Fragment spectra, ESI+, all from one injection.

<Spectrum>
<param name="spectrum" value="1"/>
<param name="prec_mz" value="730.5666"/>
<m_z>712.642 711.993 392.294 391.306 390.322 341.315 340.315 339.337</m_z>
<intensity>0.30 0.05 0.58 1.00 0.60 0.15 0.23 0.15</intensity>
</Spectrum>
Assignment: Tentative composition C41H79NO7P+. What was isolated is the M+2 isotope of that ion. Retention time: 22.0 min.

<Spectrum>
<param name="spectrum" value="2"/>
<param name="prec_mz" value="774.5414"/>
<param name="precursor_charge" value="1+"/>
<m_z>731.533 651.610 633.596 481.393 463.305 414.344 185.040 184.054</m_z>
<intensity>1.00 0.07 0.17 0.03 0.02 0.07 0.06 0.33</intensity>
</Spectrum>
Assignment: Tentative composition C43H78NNaO7P+. A better scan would help confirm this. Retention time: 22.1 min.

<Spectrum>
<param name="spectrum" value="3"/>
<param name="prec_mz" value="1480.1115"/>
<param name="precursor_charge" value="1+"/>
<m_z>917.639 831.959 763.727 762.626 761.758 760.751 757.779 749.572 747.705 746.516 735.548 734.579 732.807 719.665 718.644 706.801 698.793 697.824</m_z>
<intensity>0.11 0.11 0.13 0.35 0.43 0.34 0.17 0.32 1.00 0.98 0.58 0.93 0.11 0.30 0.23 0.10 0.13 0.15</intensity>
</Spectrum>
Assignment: Tentative composition C84H157N2O14P2+. This ion alone may not settle the call. Some main peaks are unassigned, so the spectrum may be mixed. Retention time: 22.1 min.

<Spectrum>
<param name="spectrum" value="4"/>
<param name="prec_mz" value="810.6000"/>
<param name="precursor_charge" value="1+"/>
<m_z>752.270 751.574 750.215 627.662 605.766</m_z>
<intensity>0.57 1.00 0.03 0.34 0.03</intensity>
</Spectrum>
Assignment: Ion formula C44H86NNaO8P+; adduct and structure open. A better scan would help confirm this. Some main peaks are unassigned, so the spectrum may be mixed. Retention time: 22.2 min.

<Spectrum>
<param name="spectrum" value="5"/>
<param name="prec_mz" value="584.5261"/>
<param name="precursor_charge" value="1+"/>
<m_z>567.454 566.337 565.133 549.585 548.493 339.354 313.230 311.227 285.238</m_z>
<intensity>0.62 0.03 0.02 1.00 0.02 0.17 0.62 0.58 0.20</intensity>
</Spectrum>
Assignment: Tentative composition C35H70NO5+. Some main peaks are unassigned, so the spectrum may be mixed. Retention time: 22.3 min.

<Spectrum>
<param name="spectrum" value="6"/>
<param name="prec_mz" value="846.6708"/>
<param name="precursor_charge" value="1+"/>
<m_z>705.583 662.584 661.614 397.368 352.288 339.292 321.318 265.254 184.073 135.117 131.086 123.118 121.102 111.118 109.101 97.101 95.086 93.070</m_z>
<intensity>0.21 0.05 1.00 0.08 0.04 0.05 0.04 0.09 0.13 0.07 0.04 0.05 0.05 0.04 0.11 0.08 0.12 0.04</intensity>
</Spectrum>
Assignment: Fragments with one fitting formula: 135.117 C10H15+, 121.102 C9H13+, 109.101 C8H13+, 97.101 C7H13+, 95.086 C7H11+. Formula: undetermined. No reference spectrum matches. Retention time: 22.4 min.

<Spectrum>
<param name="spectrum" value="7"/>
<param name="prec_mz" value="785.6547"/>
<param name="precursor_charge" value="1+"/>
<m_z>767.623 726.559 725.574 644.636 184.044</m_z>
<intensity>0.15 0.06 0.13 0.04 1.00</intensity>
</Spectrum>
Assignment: Tentatively the lipid SM 40:2;O2 (C45H89N2O6P, [M+H]+). A better scan would help confirm this. Confidence 0.59. Retention time: 22.4 min.
Fragment ions: 767.623 C45H86NO6P+•; 725.574 C42H80NO6P+•

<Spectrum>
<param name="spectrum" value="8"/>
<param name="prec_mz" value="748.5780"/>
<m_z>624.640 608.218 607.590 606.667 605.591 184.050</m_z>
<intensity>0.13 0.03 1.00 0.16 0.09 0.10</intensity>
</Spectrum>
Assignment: Tentatively the lipid PE 36:1 (C41H80NO8P, [M+H]+). What was isolated is the M+2 isotope of that ion. Confidence 0.57. Retention time: 22.5 min.

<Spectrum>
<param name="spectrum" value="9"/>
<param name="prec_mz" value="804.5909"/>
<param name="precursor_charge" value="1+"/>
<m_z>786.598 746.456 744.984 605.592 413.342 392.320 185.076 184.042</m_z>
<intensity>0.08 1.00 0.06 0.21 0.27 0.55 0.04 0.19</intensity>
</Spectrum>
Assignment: Tentative composition C47H83NO7P+. A better scan would help confirm this. Some main peaks are unassigned, so the spectrum may be mixed. Retention time: 22.5 min.

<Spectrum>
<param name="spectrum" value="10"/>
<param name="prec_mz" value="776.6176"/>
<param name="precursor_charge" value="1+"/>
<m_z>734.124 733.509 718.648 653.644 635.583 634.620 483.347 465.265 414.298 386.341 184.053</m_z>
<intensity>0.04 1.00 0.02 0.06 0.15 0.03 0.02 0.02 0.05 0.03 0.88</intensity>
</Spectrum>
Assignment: Tentative composition C43H87NO8P+. A better scan would help confirm this. Retention time: 22.6 min.

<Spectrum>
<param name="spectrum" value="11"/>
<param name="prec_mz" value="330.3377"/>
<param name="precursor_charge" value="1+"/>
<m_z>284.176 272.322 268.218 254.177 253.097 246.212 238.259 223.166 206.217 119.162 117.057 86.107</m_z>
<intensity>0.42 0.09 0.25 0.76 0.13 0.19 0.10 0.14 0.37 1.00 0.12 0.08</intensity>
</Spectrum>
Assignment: Tentative composition C20H44NO2+. A better scan would help confirm this. Some main peaks are unassigned, so the spectrum may be mixed. Retention time: 22.7 min.

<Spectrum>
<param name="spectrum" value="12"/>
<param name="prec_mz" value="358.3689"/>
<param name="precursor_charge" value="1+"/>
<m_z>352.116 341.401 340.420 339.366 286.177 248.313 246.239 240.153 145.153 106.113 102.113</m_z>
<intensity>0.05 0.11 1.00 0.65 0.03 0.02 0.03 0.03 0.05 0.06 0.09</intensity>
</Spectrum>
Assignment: Tentative composition C22H48NO2+. Some main peaks are unassigned, so the spectrum may be mixed. Retention time: 22.8 min.

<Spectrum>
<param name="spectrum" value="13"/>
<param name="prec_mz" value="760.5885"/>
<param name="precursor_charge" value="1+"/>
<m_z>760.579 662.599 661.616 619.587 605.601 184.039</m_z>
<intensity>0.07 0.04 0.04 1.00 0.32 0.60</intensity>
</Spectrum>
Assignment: Tentative composition C42H83NO8P+. A better scan would help confirm this. Retention time: 22.8 min.

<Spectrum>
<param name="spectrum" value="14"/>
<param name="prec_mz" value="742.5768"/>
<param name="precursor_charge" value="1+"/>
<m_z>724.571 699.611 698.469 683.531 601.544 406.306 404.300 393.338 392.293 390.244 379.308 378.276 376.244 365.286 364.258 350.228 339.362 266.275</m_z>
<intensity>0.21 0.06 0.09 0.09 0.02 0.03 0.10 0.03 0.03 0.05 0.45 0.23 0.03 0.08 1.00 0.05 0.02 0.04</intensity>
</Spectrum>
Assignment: Tentative composition C42H81NO7P+. A better scan would help confirm this. Retention time: 22.8 min.

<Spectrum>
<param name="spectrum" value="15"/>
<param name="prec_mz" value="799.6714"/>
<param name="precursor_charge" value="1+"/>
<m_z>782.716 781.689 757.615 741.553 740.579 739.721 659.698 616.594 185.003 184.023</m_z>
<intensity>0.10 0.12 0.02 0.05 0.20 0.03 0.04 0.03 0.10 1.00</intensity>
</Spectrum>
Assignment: Tentative composition C46H92N2O6P+. A better scan would help confirm this. Retention time: 22.8 min.

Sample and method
Sample origin: Homo sapiens
MS platform: LTQ Orbitrap Velos
Time: 48 h
Strain: HEK293T
Treatment: viral protein orf9b plasmid
Material: cells
Data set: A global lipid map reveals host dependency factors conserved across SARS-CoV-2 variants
